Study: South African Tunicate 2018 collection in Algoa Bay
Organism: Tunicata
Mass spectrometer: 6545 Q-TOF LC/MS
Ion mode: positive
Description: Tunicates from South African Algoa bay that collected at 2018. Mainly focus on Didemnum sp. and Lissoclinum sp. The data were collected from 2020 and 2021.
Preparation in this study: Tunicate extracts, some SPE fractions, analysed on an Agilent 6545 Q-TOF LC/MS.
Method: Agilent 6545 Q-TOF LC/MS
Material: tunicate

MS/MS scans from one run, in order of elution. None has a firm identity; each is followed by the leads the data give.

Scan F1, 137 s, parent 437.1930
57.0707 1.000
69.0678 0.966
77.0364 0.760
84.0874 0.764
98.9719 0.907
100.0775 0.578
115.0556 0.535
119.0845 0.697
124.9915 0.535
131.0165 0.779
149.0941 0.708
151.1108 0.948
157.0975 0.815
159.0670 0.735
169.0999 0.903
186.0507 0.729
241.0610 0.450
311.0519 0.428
Tentative composition C24H30NaO6+. A better scan would help confirm this.

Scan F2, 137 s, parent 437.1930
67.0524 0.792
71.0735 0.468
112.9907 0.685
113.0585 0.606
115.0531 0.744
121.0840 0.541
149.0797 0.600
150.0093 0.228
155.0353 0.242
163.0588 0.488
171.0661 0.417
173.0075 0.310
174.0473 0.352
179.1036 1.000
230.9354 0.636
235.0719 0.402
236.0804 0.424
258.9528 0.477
Tentative composition C24H30NaO6+. A better scan would help confirm this.

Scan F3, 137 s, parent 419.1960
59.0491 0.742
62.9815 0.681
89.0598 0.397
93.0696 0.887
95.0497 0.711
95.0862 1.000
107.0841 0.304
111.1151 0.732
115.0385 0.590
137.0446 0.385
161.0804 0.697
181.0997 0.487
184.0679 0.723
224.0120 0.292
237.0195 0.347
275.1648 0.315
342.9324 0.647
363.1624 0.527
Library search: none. Formula: undetermined. By mass alone: 115.0385 C5H7O3+, 95.0862 C7H11+, 95.0497 C6H7O+, 93.0696 C7H9+, 89.0598 C4H9O2+, 59.0491 C3H7O+. Often a marker: 89.0598 (polyethylene glycol unit); isomers are possible.

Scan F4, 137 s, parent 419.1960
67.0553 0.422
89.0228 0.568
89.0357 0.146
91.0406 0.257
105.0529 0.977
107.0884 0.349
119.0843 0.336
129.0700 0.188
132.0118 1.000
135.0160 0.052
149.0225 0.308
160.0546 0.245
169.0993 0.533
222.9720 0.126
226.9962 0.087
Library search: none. Formula: undetermined. By mass alone: 129.0700 C10H9+, 89.0228 C3H5O3+.

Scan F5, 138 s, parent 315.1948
55.0552 0.581 C4H7+
67.0532 0.366 C5H7+
79.0537 0.522 C6H7+
81.0686 0.346
95.0835 0.471
105.0694 0.827 C8H9+
107.0847 0.453 C8H11+
117.0686 1.000
119.0864 0.329 C9H11+
131.0844 0.598
143.0857 0.620 C11H11+
145.0638 0.422 C10H9O+
145.1013 0.435 C11H13+
159.1163 0.362 C12H15+
171.0803 0.568 C12H11O+
172.0881 0.571 C12H12O+•
187.1117 0.383 C13H15O+
199.1103 0.336
The ion is C20H27O3+.

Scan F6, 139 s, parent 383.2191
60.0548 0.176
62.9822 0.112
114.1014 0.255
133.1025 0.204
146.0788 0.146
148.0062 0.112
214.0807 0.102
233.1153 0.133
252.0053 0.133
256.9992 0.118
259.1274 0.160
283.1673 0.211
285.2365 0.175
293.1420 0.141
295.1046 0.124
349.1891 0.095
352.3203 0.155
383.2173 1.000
Tentative composition C22H32NaO4+. A better scan would help confirm this. Much of the strong signal is not assigned to this ion.

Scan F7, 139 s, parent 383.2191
55.0542 0.291 C4H7+
57.0708 0.228 C4H9+
74.9980 0.182
77.0390 0.258 C6H5+
79.0386 0.323 C2H7O3+
79.0539 1.000 C6H7+
81.0680 0.198
91.0532 0.459 C7H7+
96.9389 0.170
105.0322 0.432
117.0687 0.343
131.0860 0.310 C10H11+
140.0685 0.256
141.0684 0.222
162.0792 0.172
240.8990 0.272
312.8011 0.414
314.1322 0.229
Tentative composition C22H32NaO4+.

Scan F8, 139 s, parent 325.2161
55.0543 1.000 C4H7+
67.0543 0.684 C5H7+
85.0289 0.417 C4H5O2+
86.0326 0.432
86.9927 0.428
93.0699 0.722 C7H9+
94.0774 0.451
105.0689 0.655 C8H9+
117.0664 0.482
128.0632 0.526
129.0693 0.877 C10H9+
133.1007 0.537 C10H13+
141.0669 0.605
142.0778 0.628 C11H10+•
157.1003 0.461 C12H13+
169.0993 0.424
182.1036 0.639
226.0291 0.421
Tentatively Iloprost, CC#CCC(C)C(O)C=CC1C(O)CC2CC(=CCCCC(=O)O)CC21 (C22H32O4, [M+H-2H2O]+).
Candidates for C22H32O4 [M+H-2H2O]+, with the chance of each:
Iloprost, CC#CCC(C)C(O)C=CC1C(O)CC2CC(=CCCCC(=O)O)CC21 58%
not listed 42%

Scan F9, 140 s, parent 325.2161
55.0544 0.126 C4H7+
57.0341 0.192 C3H5O+
67.0549 0.113 C5H7+
77.0387 0.456 C6H5+
79.0533 0.953 C6H7+
91.0535 0.941 C7H7+
93.0688 0.266
97.0662 0.139
115.0538 0.444 C9H7+
117.0705 0.223 C9H9+
128.0608 1.000
129.0691 0.475 C10H9+
141.0704 0.379 C11H9+
142.0776 0.127 C11H10+•
145.0284 0.114 C9H5O2+
154.0762 0.511
155.0909 0.196
157.1012 0.187 C12H13+
The ion is C22H29O2+.

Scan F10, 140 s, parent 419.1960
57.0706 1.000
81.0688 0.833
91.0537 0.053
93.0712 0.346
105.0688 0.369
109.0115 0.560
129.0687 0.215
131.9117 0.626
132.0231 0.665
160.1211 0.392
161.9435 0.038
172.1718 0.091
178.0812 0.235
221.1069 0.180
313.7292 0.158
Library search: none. Formula: undetermined. By mass alone: 91.0537 C7H7+, 57.0706 C4H9+.

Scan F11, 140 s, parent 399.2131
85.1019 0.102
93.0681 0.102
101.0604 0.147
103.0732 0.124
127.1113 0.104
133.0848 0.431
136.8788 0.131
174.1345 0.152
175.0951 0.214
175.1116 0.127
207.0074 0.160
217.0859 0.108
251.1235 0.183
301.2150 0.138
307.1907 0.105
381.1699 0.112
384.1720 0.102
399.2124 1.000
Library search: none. Formula: undetermined. By mass alone: 174.1345 C6H16N5O+, 101.0604 C5H9O2+, 85.1019 C6H13+.

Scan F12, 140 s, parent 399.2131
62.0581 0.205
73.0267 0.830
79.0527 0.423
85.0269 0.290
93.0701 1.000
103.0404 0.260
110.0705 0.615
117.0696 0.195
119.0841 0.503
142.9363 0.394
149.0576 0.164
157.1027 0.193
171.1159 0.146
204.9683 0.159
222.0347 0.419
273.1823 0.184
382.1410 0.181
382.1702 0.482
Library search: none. Formula: undetermined. By mass alone: 171.1159 C13H15+, 117.0696 C9H9+, 110.0705 C5H8N3+, 93.0701 C7H9+. Often a marker: 110.0705 (histidine immonium); isomers are possible.

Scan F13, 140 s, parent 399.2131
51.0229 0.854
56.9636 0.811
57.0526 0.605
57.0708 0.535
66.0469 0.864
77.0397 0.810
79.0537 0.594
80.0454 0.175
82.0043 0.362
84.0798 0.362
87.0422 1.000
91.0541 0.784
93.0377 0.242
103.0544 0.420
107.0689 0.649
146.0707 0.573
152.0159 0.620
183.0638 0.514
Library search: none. Formula: undetermined. By mass alone: 146.0707 C8H8N3+, 103.0544 C8H7+, 91.0541 C7H7+, 79.0537 C6H7+, 51.0229 C4H3+. Often a marker: 91.0541 (benzyl or tropylium); isomers are possible.

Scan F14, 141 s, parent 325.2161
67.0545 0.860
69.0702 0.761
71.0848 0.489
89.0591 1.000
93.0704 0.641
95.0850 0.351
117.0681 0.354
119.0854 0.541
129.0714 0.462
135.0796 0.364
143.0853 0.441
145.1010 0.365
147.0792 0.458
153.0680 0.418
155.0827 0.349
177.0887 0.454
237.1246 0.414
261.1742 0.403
The ion is C22H29O2+.

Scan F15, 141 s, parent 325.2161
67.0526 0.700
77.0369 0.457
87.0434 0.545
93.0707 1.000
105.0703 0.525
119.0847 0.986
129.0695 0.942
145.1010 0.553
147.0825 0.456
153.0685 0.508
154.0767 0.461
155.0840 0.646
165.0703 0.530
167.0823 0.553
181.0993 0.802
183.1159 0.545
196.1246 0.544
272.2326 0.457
The ion is C22H29O2+.

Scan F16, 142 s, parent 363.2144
55.0538 0.455 C4H7+
58.9605 0.364
69.0704 1.000 C5H9+
72.0809 0.496
85.0264 0.371 C2H6NaO2+
94.0731 0.508
123.1157 0.436
130.0712 0.508
132.0875 0.377
133.0989 0.440
139.1109 0.699 C9H15O+
143.0859 0.733 C11H11+
149.0580 0.628 C7H10NaO2+
150.0887 0.844
189.0735 0.467 C6H14NaO5+
272.1999 0.820
283.7952 0.570
328.1501 0.511
Tentative composition C19H32NaO5+. A better scan would help confirm this.

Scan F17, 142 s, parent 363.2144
53.0394 0.443 C4H5+
55.0543 1.000 C4H7+
57.0338 0.652 C3H5O+
65.0388 0.357 C5H5+
67.0526 0.403
77.0370 0.615
79.0534 0.414 C6H7+
81.0712 0.889
91.0548 0.467 C7H7+
107.0174 0.650
107.0838 0.443
110.0611 0.306
118.9186 0.302
121.0986 0.469
132.0544 0.297
133.0474 0.471
182.0979 0.266
187.1095 0.375 C11H16NaO+
Tentative composition C19H32NaO5+.

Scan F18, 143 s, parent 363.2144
55.0547 0.423 C4H7+
57.0704 1.000 C4H9+
81.0707 0.431 C6H9+
82.9570 0.314
91.0542 0.922 C7H7+
98.9840 0.303
108.0548 0.366
117.0690 0.282 C9H9+
128.0610 0.641 C10H8+•
131.0780 0.243
135.0817 0.510
146.9925 0.271
165.0273 0.251
165.0662 0.271
167.0838 0.285
187.0457 0.303
205.0472 0.402 C9H10NaO4+
243.8661 0.441
Tentative composition C19H32NaO5+.

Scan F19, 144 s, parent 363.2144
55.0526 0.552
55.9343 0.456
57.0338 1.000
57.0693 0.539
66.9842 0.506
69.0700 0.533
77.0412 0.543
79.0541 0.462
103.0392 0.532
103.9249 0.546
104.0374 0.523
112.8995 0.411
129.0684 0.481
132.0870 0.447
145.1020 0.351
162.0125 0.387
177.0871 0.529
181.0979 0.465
Tentative composition C19H32NaO5+.

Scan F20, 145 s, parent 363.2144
55.0185 0.622 C3H3O+
55.0545 0.485 C4H7+
57.0704 0.835 C4H9+
58.0728 0.556
65.9643 0.627
71.0842 0.386
91.0540 1.000 C7H7+
97.0629 0.648 C4H10NaO+
109.0645 0.349 C7H9O+
121.0655 0.382 C8H9O+
130.0234 0.420
139.0145 0.472
173.0949 0.339
196.1184 0.640
207.1222 0.354 C9H19O5+
236.9880 0.540
256.1594 0.502
275.1581 0.359
Tentative composition C19H32NaO5+. A better scan would help confirm this.

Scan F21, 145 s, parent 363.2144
57.0701 0.613 C4H9+
67.0528 0.182
69.0705 0.213 C5H9+
79.0558 0.342
81.0706 0.717 C6H9+
91.0535 1.000 C7H7+
92.0580 0.280
93.0696 0.796 C7H9+
109.0653 0.297 C7H9O+
129.0697 0.424 C10H9+
130.8881 0.200
135.0789 0.237 C7H12NaO+
144.0906 0.181
155.0824 0.300
163.0371 0.150 C7H8NaO3+
175.0765 0.235
177.0902 0.236 C11H13O2+
211.0764 0.220
Tentative composition C19H32NaO5+. A better scan would help confirm this.

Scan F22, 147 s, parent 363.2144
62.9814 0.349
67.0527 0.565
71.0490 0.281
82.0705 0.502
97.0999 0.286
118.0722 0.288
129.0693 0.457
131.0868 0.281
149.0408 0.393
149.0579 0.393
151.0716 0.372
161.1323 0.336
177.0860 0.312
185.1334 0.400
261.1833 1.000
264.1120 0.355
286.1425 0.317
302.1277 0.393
Tentative composition C19H32NaO5+. A better scan would help confirm this.

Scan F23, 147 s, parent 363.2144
69.0707 0.459 C5H9+
77.0370 0.457
81.0700 0.238 C6H9+
93.0699 1.000 C7H9+
101.0164 0.155
105.0697 0.770 C8H9+
105.9571 0.379
107.0064 0.402
107.0866 0.423
115.0528 0.443
119.0837 0.295
120.9726 0.319
153.0165 0.399 C5H6NaO4+
162.0009 0.190
185.0615 0.144
200.0820 0.218
243.1176 0.175
285.1690 0.255 C15H25O5+
Tentative composition C19H32NaO5+.

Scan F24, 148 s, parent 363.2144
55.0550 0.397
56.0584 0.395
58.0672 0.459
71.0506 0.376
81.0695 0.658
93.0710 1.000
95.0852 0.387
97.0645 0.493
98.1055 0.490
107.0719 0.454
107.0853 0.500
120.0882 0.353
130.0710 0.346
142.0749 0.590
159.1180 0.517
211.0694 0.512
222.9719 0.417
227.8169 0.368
Tentative composition C19H32NaO5+. A better scan would help confirm this.

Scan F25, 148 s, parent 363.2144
55.0538 0.229 C4H7+
58.0736 0.162
67.0536 0.706 C5H7+
77.0392 0.350 C6H5+
78.0421 0.259
80.0563 0.232
91.0542 1.000 C7H7+
109.0660 0.412
128.0614 0.296 C10H8+•
135.0798 0.242 C9H11O+
140.0248 0.232
143.0851 0.283 C11H11+
147.1148 0.379
155.0174 0.134
203.9988 0.127
236.9891 0.157
237.9897 0.116
319.1318 0.183
Tentative composition C19H32NaO5+. A better scan would help confirm this.
